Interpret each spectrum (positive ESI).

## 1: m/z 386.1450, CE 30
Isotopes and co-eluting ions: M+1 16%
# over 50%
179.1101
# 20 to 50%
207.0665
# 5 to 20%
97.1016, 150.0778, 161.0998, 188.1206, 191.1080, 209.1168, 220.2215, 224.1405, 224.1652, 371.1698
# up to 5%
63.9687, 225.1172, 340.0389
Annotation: Ion formula C17H24NO9+; adduct and structure open. A better scan would help confirm this. Much of the strong signal is not assigned to this ion. RT 5.5 min.

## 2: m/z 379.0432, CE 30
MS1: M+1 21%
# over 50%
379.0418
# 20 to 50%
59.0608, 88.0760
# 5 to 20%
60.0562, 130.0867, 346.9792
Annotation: Ion formula C15H16KO9+; adduct and structure open. Another ion of the same compound would help confirm this. RT 5.6 min.

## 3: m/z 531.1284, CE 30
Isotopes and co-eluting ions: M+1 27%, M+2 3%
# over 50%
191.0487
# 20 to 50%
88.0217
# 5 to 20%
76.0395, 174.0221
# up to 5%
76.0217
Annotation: Low-mass fragments fit 76.0395 C2H6NO2+. Ranked ion formulas (unconfirmed): C21H27N2O12S+ (score 0.35, explains 95%). RT 5.5 min.

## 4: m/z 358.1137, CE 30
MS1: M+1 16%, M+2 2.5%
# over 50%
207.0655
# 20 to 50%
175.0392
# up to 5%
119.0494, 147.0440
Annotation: Tentatively Sinapoyl malate, COc1cc(C=CC(=O)OC(CC(=O)O)C(=O)O)cc(OC)c1O (C15H16O9, [M+NH4]+). Likely class: Cinnamic acids and derivatives. RT 5.5 min.
Annotated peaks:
  207.0655 = C11H11O4+
  175.0392 = C10H7O3+
Ranked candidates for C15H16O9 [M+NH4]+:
  0.55 Sinapoyl malate, COc1cc(C=CC(=O)OC(CC(=O)O)C(=O)O)cc(OC)c1O
  0.45 not listed

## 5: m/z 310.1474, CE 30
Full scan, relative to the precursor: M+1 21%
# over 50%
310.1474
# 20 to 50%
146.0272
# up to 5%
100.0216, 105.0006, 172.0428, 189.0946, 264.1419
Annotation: C16H24NO3S+; most likely C16H23NO3S as [M+H]+. No structure assigned. Likely class: Carboxylic acids and derivatives. A better scan would help confirm this. RT 5.4 min.
Annotated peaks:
  310.1474 = precursor
  189.0946 = C9H17O2S+
  146.0272 = C5H8NO2S+
  100.0216 = C4H6NS+
Ranked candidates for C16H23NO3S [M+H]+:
  0.15 CCC(C)(C)c1ccc(OCC2NC(C(=O)O)CS2)cc1
  0.04 Cc1ccc(C(C)(C)C)c(OCC2NC(C(=O)O)CS2)c1
  0.81 not listed

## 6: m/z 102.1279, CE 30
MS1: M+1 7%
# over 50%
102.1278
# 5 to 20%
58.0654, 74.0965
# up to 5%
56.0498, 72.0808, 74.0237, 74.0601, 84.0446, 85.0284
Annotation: Tentatively Triethylamine, CCN(CC)CC (C6H15N, [M+H]+). Likely class: Organonitrogen compounds. RT 5.3 min.
Annotated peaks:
  102.1278 = precursor
  74.0965 = C4H12N+ loss of C2H4
  72.0808 = C4H10N+ loss of C2H6
  58.0654 = C3H8N+ loss of C3H8
Ranked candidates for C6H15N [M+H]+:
  0.51 Triethylamine, CCN(CC)CC
  0.49 not listed

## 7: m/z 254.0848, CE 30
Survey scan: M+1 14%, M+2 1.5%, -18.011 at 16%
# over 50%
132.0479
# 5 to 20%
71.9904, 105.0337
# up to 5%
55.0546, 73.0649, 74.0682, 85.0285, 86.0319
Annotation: C12H16NO3S+; most likely C12H15NO3S as [M+H]+. No structure assigned. Likely class: Benzene and substituted derivatives. RT 5.2 min.
Annotated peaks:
  132.0479 = C5H10NOS+
  105.0337 = C7H5O+
  85.0285 = C4H5O2+
  71.9904 = C2H2NS+

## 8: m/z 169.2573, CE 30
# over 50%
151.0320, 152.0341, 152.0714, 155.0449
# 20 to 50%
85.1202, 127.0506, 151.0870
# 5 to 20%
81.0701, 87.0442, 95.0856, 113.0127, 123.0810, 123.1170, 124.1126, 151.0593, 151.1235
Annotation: Not annotated. RT 5.4 min.

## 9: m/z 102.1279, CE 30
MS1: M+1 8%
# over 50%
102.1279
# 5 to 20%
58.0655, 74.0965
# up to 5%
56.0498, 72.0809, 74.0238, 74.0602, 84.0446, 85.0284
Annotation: Tentatively Triethylamine, CCN(CC)CC (C6H15N, [M+H]+). Likely class: Organonitrogen compounds. RT 5.3 min.
Annotated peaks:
  102.1279 = precursor
  74.0965 = C4H12N+ loss of C2H4
  72.0809 = C4H10N+ loss of C2H6
  58.0655 = C3H8N+ loss of C3H8
Ranked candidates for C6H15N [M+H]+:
  0.51 Triethylamine, CCN(CC)CC
  0.49 not listed

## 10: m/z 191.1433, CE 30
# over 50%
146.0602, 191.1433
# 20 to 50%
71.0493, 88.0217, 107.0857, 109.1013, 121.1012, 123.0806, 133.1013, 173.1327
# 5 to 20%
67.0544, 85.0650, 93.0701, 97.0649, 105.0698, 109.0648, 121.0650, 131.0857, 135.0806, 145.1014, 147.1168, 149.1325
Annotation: Ion formula C13H19O+; adduct and structure open. RT 5.6 min.
Annotated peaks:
  191.1433 = precursor
  173.1327 = C13H17+ loss of H2O
  149.1325 = C11H17+ loss of C2H2O
  147.1168 = C11H15+ loss of C2H4O
  145.1014 = C11H13+ loss of C2H6O
  135.0806 = C9H11O+ loss of C4H8
  133.1013 = C10H13+ loss of C3H6O
  131.0857 = C10H11+ loss of C3H8O
  123.0806 = C8H11O+ loss of C5H8
  121.1012 = C9H13+ loss of C4H6O
  121.0650 = C8H9O+ loss of C5H10
  109.1013 = C8H13+ loss of C5H6O
  109.0648 = C7H9O+ loss of C6H10
  107.0857 = C8H11+ loss of C5H8O
  105.0698 = C8H9+ loss of C5H10O
  97.0649 = C6H9O+ loss of C7H10
  93.0701 = C7H9+ loss of C6H10O
  85.0650 = C5H9O+
  71.0493 = C4H7O+
  67.0544 = C5H7+

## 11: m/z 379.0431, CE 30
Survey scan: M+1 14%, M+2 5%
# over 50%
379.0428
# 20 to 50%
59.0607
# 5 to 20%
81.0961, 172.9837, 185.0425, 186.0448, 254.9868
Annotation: Ion formula C15H16KO9+; adduct and structure open. Another ion of the same compound would help confirm this. RT 5.5 min.

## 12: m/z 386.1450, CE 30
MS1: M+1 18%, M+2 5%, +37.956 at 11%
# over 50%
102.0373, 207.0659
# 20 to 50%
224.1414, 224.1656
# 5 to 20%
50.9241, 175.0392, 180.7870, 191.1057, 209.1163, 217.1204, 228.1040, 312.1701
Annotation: C17H24NO9+; most likely C17H23NO9 as [M+H]+. No structure assigned. RT 5.4 min.
Annotated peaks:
  224.1656 = C13H22NO2+
  224.1414 = C13H20O3+•
  207.0659 = C11H11O4+
  175.0392 = C10H7O3+
Ranked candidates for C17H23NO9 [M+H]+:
  0.17 COc1cc(C=CC(N)=O)cc(OC)c1OC1OC(CO)C(O)C(O)C1O (in silico)
  0.83 not listed

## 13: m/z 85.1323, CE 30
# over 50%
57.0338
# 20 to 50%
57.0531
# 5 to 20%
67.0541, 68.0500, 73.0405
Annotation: Unknown. RT 5.5 min.

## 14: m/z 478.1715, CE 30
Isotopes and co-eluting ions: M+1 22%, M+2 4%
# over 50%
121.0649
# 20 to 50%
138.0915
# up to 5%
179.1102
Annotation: Tentative composition C23H28NO10+. RT 5.5 min.
Annotated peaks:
  138.0915 = C8H12NO+
  121.0649 = C8H9O+

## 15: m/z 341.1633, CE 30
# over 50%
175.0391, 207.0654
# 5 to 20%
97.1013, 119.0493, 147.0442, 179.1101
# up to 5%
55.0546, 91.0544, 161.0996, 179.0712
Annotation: Low-mass fragments fit 97.1013 C7H13+. Ranked ion formulas (unconfirmed): C16H26N2O4P+ (score 0.09, explains 82%). The spectrum may be mixed. RT 5.5 min.

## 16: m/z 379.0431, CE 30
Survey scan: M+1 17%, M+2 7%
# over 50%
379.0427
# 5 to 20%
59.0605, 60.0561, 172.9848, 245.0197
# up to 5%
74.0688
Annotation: Likely Sinapoyl malate, COc1cc(C=CC(=O)OC(CC(=O)O)C(=O)O)cc(OC)c1O (C15H16O9, [M+K]+). Likely class: Cinnamic acids and derivatives. Another ion of the same compound would help confirm this. RT 5.4 min.
Annotated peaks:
  379.0427 = precursor
  172.9848 = C4H6KO5+

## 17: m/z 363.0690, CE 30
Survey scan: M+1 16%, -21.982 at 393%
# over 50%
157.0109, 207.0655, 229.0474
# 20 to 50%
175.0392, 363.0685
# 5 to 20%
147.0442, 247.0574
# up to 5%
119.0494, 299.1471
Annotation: Likely Sinapoyl malate, COc1cc(C=CC(=O)OC(CC(=O)O)C(=O)O)cc(OC)c1O (C15H16O9, [M+Na]+). Likely class: Cinnamic acids and derivatives. RT 5.5 min.
Annotated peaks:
  363.0685 = precursor
  247.0574 = C11H12NaO5+
  229.0474 = C11H10NaO4+
  207.0655 = C11H11O4+ (piece *C(=O)C=Cc1cc(OC)c(O)c(OC)c1)
  175.0392 = C10H7O3+
  157.0109 = C4H6NaO5+
  147.0442 = C9H7O2+ coumaroyl acylium
  119.0494 = C8H7O+
Ranked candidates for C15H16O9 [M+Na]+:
  0.83 Sinapoyl malate, COc1cc(C=CC(=O)OC(CC(=O)O)C(=O)O)cc(OC)c1O
  0.17 not listed

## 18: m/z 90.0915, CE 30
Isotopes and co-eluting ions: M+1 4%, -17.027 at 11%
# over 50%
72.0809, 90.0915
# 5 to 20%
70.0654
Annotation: Likely Dimethylethanolamine, CN(C)CCO (C4H11NO, [M+H]+). Likely class: Organonitrogen compounds. RT 5.5 min.
Annotated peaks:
  90.0915 = precursor
  72.0809 = C4H10N+ loss of H2O
Ranked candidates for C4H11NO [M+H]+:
  0.77 Dimethylethanolamine, CN(C)CCO
  0.23 not listed

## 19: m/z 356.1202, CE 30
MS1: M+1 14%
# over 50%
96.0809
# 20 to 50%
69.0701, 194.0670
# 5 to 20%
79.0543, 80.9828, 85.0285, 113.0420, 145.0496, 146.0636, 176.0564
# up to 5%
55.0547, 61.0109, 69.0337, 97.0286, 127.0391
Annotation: Likely 5-Methylthiopentyldesulfoglucosinolate, CSCCCCCC(=NO)SC1OC(CO)C(O)C(O)C1O (C13H25NO6S2, [M+H]+). Likely class: Organooxygen compounds. RT 5.5 min.
Annotated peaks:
  194.0670 = C7H16NOS2+ (piece *SC(CCCCCSC)=NO)
  176.0564 = C7H14NS2+
  146.0636 = C6H12NOS+
  145.0496 = C6H9O4+
  127.0391 = C6H7O3+
  113.0420 = C6H9S+
  97.0286 = C5H5O2+
  96.0809 = C6H10N+
  85.0285 = C4H5O2+
  79.0543 = C6H7+
  69.0701 = C5H9+
  55.0547 = C4H7+
Ranked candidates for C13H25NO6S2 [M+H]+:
  0.70 5-Methylthiopentyldesulfoglucosinolate, CSCCCCCC(=NO)SC1OC(CO)C(O)C(O)C1O
  0.04 C[S+]([O-])CCCCCC(=N)SC1OC(CO)C(O)C(O)C1O
  0.26 not listed

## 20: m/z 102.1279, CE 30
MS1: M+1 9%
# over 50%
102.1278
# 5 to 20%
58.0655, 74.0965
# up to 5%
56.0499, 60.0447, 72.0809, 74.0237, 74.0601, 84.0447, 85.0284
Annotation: Tentatively Triethylamine, CCN(CC)CC (C6H15N, [M+H]+). Likely class: Organonitrogen compounds. RT 5.4 min.
Annotated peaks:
  102.1278 = precursor
  74.0965 = C4H12N+ loss of C2H4
  72.0809 = C4H10N+ loss of C2H6
  58.0655 = C3H8N+ loss of C3H8
Ranked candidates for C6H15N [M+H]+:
  0.52 Triethylamine, CCN(CC)CC
  0.48 not listed

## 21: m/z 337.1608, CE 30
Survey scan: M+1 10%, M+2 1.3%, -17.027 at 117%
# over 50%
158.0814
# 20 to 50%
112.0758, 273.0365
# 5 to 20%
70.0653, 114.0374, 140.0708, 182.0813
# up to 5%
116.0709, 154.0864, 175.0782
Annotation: C13H25N2O8+; most likely C13H21NO8 as [M+NH4]+. No structure assigned. Likely class: Carboxylic acids and derivatives. RT 5.3 min.
Annotated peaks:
  182.0813 = C9H12NO3+
  158.0814 = C7H12NO3+
  140.0708 = C7H10NO2+
  112.0758 = C6H10NO+
  70.0653 = C4H8N+
Ranked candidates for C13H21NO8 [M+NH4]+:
  0.16 CC(=O)N1CCCC1C(=O)OC1OC(CO)C(O)C(O)C1O (in silico)
  0.84 not listed

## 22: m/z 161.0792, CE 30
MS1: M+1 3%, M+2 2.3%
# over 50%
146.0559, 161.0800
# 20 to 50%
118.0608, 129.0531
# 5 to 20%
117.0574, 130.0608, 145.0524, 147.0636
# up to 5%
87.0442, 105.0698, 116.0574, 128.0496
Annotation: Ion formula C10H10NO+; adduct and structure open. The selected precursor is its M+1 isotope peak. RT 5.2 min.

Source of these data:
Organism or sample type: Arabidopsis thaliana
Acquired on: Thermo Q Exactive HF hybrid Orbitrap
Method: HILIC amide, positive mode
Material: plant tissue
Data set: Arabidopsis Nit1 knockout metabolomics
